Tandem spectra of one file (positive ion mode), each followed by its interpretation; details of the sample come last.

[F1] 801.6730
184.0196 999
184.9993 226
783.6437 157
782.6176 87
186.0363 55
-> Ion formula probably C46H92N2O6P+. What was isolated is the M+2 isotope of that ion. Retention 22.8 min.

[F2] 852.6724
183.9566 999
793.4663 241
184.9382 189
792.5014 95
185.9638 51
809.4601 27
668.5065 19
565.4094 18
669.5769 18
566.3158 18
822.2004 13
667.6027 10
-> Ion formula probably C50H93NO7P+. What was isolated is the M+2 isotope of that ion. Retention 22.9 min.

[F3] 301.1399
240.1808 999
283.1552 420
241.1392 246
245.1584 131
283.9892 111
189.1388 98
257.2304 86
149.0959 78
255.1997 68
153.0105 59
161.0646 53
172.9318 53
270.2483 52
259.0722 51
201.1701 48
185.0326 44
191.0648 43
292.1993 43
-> Ion formula probably C16H22NaO4+. This scan alone may not settle the call. Retention 22.9 min.

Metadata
MS platform: LTQ Velos ETD
Method: LC-MS/MS lipidomics positive mode
Run type: pooled QC
Study: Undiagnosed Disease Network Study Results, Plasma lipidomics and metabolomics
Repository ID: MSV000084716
